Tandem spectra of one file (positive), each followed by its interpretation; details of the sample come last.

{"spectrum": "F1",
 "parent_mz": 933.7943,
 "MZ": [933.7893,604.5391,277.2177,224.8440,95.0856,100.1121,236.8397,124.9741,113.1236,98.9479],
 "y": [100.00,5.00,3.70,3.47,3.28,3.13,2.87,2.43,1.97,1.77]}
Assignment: Ion formula probably C61H105O6+. This scan alone may not settle the call. The spectrum may be mixed. Retention 777 s. Energy setting: 35.

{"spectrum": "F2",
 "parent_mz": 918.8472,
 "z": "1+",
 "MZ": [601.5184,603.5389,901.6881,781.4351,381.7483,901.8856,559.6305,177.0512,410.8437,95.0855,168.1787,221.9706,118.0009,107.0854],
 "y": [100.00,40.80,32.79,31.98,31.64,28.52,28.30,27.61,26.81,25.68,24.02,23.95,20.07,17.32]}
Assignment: Composition C58H112NO6+; not identified further. This scan alone may not settle the call. Much of the strong signal is not assigned to this ion. Retention 778 s. Energy setting: 35.

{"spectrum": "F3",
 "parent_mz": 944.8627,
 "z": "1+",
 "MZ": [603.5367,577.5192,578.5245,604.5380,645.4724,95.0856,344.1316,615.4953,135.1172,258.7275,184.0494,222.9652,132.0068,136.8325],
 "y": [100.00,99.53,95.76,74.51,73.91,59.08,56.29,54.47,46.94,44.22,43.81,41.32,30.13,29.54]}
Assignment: Ion formula probably C60H114NO6+. Retention 778 s. Energy setting: 35.

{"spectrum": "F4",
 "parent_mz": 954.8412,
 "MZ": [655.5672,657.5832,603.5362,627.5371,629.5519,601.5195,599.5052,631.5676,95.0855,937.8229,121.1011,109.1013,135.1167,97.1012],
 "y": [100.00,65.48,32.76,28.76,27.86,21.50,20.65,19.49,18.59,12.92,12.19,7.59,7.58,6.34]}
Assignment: Ion formula probably C61H110NO6+. Retention 779 s. Energy setting: 35.

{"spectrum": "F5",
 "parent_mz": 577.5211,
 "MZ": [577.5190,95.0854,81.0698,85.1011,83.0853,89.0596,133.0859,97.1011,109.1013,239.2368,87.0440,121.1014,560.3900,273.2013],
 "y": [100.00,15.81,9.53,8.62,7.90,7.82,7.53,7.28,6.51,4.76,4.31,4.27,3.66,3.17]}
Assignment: Ion C37H69O4+, likely [M+H-H2O]+ of C37H70O5; structure open. Class: Glycerolipids. (p = 0.86). Retention 779 s. Energy setting: 35.
Peak assignments: 577.5190 precursor; 239.2368 C16H31O+; 109.1013 C8H13+; 97.1011 C7H13+; 95.0854 C7H11+; 87.0440 C4H7O2+; 85.1011 C6H13+; 83.0853 C6H11+; 81.0698 C6H9+

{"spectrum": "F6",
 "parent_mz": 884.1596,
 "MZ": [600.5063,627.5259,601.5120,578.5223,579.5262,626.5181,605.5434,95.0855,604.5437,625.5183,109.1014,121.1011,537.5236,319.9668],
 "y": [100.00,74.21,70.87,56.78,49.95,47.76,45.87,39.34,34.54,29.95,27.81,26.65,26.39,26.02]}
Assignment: Small ions: 109.1014 C8H13+, 95.0855 C7H11+. Formula: undetermined. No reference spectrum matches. Retention 779 s. Energy setting: 35.

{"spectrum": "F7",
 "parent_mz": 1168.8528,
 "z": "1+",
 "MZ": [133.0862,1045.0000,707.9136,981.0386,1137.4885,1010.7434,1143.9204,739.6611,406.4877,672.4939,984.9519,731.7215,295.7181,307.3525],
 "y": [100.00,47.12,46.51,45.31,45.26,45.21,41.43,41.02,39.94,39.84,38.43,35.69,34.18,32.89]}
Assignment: Ion formula probably C58H122NO21+. This scan alone may not settle the call. Much of the strong signal is not assigned to this ion. Retention 779 s. Energy setting: 35.

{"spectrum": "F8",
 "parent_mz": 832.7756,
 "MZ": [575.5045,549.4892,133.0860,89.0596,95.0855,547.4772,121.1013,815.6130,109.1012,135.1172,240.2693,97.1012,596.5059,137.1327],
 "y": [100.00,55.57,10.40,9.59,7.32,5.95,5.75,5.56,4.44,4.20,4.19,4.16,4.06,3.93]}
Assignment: Ion C53H102NO5+, likely [M+NH4]+ of C53H98O5; structure open. (p = 0.83). Retention 780 s. Energy setting: 35.
Peak assignments: 575.5045 C37H67O4+; 549.4892 C35H65O4+; 240.2693 C16H34N+; 109.1012 C8H13+; 97.1012 C7H13+; 95.0855 C7H11+

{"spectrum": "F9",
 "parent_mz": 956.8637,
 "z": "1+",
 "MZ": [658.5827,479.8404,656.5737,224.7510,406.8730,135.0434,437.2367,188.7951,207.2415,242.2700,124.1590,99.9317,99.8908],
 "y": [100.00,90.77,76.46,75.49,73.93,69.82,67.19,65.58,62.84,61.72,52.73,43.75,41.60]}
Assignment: Composition C61H114NO6+; not identified further. This scan alone may not settle the call. Much of the strong signal is not assigned to this ion. Retention 780 s. Energy setting: 35.

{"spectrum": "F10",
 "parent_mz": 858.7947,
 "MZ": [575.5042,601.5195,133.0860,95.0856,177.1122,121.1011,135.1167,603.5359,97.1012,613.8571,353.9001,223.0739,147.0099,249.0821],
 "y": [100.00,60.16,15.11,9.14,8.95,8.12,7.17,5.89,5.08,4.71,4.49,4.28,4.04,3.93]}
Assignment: Ion formula probably C55H104NO5+. The spectrum may be mixed. Retention 780 s. Energy setting: 35.
Peak assignments: 603.5359 C39H71O4+; 601.5195 C39H69O4+; 575.5042 C37H67O4+; 97.1012 C7H13+; 95.0856 C7H11+

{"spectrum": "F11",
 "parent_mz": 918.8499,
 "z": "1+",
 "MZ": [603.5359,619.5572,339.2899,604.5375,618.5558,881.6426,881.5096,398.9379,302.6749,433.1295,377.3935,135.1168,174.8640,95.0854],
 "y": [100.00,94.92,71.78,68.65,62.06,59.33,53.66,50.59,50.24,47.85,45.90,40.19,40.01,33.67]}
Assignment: Ion formula probably C58H112NO6+. Retention 780 s. Energy setting: 35.

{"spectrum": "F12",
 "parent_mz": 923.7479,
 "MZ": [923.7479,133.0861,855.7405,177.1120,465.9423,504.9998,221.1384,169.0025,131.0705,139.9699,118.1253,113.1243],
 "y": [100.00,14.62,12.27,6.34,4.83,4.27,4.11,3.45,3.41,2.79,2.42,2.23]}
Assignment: Ion formula probably C57H104KO6+. Retention 781 s. Energy setting: 35.
Peak assignments: 923.7479 precursor; 855.7405 C55H99O6+ (loss of C2H5K); 131.0705 C6H11O3+

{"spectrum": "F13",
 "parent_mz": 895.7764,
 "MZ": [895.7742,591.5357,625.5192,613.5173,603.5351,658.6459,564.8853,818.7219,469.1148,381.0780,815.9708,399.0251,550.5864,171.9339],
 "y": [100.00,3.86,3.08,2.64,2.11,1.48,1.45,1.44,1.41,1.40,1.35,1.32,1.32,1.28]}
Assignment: Composition C56H104NaO6+; not identified further. This ion alone may not settle the call. The spectrum may be mixed. Retention 781 s. Energy setting: 35.

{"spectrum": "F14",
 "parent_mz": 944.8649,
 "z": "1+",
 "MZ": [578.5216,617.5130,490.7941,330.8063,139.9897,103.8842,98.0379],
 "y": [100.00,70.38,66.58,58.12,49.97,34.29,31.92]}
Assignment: Ion formula probably C60H114NO6+. Retention 782 s. Energy setting: 35.

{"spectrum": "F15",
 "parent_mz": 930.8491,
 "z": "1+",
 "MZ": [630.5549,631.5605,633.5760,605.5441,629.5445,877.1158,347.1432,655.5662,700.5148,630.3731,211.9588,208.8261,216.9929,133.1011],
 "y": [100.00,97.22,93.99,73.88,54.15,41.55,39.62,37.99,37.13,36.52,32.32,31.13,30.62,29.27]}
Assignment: Composition C59H112NO6+; not identified further. Retention 782 s. Energy setting: 35.

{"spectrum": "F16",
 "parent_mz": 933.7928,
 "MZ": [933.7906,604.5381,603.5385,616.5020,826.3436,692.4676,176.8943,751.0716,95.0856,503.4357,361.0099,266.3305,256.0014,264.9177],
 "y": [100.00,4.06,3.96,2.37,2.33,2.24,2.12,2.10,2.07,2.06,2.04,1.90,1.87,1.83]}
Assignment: Ion formula probably C61H105O6+. This scan alone may not settle the call. The spectrum may be mixed. Retention 783 s. Energy setting: 35.

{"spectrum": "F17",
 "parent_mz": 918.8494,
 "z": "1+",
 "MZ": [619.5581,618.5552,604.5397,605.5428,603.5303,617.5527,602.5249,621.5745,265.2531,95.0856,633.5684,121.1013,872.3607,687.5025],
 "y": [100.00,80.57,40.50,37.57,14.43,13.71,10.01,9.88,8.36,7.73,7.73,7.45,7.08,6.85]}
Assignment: Composition C58H112NO6+; not identified further. Retention 784 s. Energy setting: 35.

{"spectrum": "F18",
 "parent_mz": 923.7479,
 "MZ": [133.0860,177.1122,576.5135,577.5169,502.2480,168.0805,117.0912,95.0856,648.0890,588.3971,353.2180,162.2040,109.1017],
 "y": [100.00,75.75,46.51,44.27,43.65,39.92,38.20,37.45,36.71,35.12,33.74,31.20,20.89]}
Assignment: Ion formula probably C57H104KO6+. The spectrum may be mixed. Retention 784 s. Energy setting: 35.
Peak assignments: 577.5169 C37H69O4+; 576.5135 C37H68O4+•; 117.0912 C6H13O2+; 109.1017 C8H13+; 95.0856 C7H11+

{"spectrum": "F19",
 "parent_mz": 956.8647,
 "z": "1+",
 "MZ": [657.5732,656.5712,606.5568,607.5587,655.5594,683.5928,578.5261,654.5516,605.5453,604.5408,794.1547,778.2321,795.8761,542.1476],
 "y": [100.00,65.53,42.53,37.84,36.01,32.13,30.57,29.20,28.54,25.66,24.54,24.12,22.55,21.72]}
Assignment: Composition C61H114NO6+; not identified further. Retention 784 s. Energy setting: 35.

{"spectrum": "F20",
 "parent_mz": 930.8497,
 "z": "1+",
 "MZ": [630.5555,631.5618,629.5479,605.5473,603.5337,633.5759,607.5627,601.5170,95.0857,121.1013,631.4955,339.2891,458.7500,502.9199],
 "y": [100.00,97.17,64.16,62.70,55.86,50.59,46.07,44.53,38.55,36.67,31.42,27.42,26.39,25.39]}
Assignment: Composition C59H112NO6+; not identified further. Retention 786 s. Energy setting: 35.

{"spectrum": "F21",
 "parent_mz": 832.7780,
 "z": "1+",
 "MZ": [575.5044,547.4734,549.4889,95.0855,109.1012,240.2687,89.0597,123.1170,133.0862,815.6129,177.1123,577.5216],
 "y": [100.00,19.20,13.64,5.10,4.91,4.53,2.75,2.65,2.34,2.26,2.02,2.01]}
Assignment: Ion C53H102NO5+, likely [M+NH4]+ of C53H98O5; structure open. (p = 0.85). Retention 786 s. Energy setting: 35.
Peak assignments: 575.5044 C37H67O4+; 549.4889 C35H65O4+; 547.4734 C35H63O4+; 240.2687 C16H34N+; 109.1012 C8H13+; 95.0855 C7H11+

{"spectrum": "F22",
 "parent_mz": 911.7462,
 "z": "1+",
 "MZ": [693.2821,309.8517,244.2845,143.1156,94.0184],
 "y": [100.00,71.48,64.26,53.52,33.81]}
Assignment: Ion formula probably C56H104KO6+. This ion alone may not settle the call. Much of the strong signal is not assigned to this ion. Retention 786 s. Energy setting: 35.

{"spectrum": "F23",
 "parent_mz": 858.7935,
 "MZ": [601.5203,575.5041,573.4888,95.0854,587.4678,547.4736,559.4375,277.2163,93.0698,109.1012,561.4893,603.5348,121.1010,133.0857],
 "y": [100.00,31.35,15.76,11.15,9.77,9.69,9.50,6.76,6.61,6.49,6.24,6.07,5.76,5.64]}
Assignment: Ion formula probably C55H104NO5+. Retention 786 s. Energy setting: 35.
Peak assignments: 603.5348 C39H71O4+; 601.5203 C39H69O4+; 575.5041 C37H67O4+; 573.4888 C37H65O4+; 561.4893 C36H65O4+; 547.4736 C35H63O4+; 277.2163 C18H29O2+; 109.1012 C8H13+; 95.0854 C7H11+; 93.0698 C7H9+

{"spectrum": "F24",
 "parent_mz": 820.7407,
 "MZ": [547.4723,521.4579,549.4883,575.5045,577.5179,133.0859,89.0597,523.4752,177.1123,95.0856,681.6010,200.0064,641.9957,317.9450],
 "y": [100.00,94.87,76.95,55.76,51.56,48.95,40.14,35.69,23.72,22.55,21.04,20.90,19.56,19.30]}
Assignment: Ion formula probably C51H98NO6+. The spectrum may be mixed. Retention 787 s. Energy setting: 35.
Peak assignments: 681.6010 C42H81O6+; 577.5179 C37H69O4+; 575.5045 C37H67O4+; 549.4883 C35H65O4+; 547.4723 C35H63O4+; 521.4579 C33H61O4+; 95.0856 C7H11+

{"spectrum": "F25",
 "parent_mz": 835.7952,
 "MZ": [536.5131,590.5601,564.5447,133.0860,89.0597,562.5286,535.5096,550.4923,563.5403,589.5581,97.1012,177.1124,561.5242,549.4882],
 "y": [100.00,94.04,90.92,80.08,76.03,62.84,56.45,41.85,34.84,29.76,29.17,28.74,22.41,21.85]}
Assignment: Ion formula probably C53H104NO5+. What was isolated is the M+1 isotope of that ion. The spectrum may be mixed. Retention 787 s. Energy setting: 35.

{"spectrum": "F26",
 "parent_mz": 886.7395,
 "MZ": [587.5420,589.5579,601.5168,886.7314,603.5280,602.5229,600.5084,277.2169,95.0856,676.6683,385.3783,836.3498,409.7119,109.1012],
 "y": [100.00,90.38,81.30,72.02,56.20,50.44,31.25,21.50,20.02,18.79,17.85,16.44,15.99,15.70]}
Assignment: Small ions: 109.1012 C8H13+, 95.0856 C7H11+. Formula: undetermined. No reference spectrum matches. Retention 787 s. Energy setting: 35.

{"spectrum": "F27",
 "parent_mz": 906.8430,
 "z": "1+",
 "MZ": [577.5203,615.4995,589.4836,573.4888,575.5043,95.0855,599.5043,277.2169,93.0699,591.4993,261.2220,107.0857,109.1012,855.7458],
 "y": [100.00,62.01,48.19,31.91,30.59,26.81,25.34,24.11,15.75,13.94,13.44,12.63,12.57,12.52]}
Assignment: Ion formula probably C57H110NO6+. Retention 788 s. Energy setting: 35.

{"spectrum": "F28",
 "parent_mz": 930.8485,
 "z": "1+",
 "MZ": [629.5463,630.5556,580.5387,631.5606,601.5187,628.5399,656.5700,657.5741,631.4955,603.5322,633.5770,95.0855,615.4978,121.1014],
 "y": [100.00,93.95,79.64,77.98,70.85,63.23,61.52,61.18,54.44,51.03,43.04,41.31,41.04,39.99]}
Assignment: Composition C59H112NO6+; not identified further. Retention 788 s. Energy setting: 35.

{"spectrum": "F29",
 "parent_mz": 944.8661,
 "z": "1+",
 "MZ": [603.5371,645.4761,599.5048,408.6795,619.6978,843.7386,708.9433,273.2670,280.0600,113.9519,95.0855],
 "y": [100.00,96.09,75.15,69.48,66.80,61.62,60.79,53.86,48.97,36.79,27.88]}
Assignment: Composition C60H114NO6+; not identified further. Retention 789 s. Energy setting: 35.

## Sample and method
Source: Homo sapiens
Acquired on: Obitrap ID-X Tribrid
This injection: decomposition stage: Fresh; method: reversed-phase C18, positive ESI, lipidomics; time: 2-10 days (fresh, pre-placement); material: tibial bone; clinical group: deceased body donor
Title: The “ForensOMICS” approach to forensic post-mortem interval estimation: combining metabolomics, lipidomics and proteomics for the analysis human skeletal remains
